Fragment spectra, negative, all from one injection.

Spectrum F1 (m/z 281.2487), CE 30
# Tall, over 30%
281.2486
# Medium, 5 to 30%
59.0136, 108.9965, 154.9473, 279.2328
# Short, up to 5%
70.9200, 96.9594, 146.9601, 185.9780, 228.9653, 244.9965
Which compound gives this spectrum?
Likely formula C18H34O2 ([M-H]-, ion C18H33O2-). The spectrum may be mixed. Eluted at 10 s.

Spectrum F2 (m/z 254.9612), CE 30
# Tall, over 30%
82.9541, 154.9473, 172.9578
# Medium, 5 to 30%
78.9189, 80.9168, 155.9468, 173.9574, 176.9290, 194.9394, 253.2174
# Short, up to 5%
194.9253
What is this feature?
Reads as inorganic or metal-containing ion. The spectrum may be mixed. Eluted at 23 s.

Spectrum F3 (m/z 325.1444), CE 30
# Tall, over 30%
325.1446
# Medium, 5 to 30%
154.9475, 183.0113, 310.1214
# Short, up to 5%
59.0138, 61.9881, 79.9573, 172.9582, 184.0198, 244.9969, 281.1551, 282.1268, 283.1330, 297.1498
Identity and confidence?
Tentative composition C20H21O4-. The spectrum may be mixed. Eluted at 77 s.

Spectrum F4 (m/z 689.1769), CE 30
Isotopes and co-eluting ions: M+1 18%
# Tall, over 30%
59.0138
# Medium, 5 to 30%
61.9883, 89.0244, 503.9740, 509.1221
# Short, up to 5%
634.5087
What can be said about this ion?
Formula candidates: C19H38N4O21P- (score 0.43, explains 68%). By mass alone: 89.0244 C3H5O3-, 59.0138 C2H3O2-. Eluted at 87 s.

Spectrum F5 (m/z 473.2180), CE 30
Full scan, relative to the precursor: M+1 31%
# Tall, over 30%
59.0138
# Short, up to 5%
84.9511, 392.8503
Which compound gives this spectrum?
Formula candidates: C26H33O8- (score 0.89, explains 60%). Top candidate: [M-H]- of C26H34O8. By mass alone: 59.0138 C2H3O2-. Eluted at 93 s.

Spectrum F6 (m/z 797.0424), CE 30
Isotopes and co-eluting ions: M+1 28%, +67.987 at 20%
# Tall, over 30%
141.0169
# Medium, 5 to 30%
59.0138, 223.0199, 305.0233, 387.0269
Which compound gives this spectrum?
Likely salt cluster ion: C20H30O20Na9-. Eluted at 116 s.

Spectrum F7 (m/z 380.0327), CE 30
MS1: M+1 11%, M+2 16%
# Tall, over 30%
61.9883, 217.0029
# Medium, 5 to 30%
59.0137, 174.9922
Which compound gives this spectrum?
Formula candidates: C16H9F3N3O3S- (score 0.86, explains 77%). By mass alone: 59.0137 C2H3O2-. Eluted at 259 s.

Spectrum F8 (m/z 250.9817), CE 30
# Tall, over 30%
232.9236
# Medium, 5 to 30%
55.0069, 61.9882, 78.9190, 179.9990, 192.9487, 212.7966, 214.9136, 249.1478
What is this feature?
Reads as inorganic or metal-containing ion. Eluted at 262 s.

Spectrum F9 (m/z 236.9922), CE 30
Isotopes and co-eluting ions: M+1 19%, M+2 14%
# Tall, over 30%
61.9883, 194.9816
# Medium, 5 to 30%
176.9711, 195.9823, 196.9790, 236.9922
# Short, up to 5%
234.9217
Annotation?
Reads as inorganic or metal-containing ion. Eluted at 263 s.

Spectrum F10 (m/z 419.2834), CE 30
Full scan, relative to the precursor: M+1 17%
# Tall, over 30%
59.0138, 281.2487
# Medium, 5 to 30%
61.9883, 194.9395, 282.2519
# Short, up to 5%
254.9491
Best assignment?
Formula candidates: C22H43O5S- (score 0.16, explains 43%); C24H40N2O2P- (score 0.10, explains 43%). By mass alone: 59.0138 C2H3O2-. Eluted at 267 s.

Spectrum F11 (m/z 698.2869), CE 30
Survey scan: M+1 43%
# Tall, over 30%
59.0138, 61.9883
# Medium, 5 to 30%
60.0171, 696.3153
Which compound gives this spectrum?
Formula candidates: C33H50NO11P2- (score 0.66, explains 70%). By mass alone: 59.0138 C2H3O2-. Eluted at 314 s.

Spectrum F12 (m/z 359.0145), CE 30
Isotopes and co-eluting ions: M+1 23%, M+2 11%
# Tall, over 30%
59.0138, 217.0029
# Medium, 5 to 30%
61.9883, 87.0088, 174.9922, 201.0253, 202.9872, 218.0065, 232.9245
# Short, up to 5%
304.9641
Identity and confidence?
Formula candidates: C9H16N2O7PS2- (score 0.11, explains 73%). By mass alone: 87.0088 C3H3O3-, 59.0138 C2H3O2-. Eluted at 354 s.

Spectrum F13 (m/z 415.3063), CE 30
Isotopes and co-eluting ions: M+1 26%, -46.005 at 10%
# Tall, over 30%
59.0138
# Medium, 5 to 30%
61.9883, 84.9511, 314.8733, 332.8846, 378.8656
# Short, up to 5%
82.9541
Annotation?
Tentative composition C23H43O6-. Eluted at 361 s.

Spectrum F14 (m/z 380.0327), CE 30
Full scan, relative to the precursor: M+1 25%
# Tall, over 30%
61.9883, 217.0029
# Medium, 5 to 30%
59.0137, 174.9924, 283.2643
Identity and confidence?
Formula candidates: C16H9F3N3O3S- (score 0.76, explains 81%). By mass alone: 59.0137 C2H3O2-. Eluted at 448 s.

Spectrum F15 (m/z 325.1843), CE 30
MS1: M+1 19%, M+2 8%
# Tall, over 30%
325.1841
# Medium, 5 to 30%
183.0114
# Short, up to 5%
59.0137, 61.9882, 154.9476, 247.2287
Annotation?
Tentative composition C18H29O3S-. Likely class: Benzene and substituted derivatives. Eluted at 450 s.

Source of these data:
Source: Homo sapiens
Instrument: Thermo Q Exactive Orbitrap
Study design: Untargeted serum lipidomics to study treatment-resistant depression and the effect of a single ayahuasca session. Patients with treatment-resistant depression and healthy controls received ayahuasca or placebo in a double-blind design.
Run details: clinical group: healthy control; material: blood serum; chromatography: Reversed phase; ACQUITY UPLC BEH C18 (50 x 2.1 mm, 1.7 µm); sample source: Blood serum; treatment: C
Data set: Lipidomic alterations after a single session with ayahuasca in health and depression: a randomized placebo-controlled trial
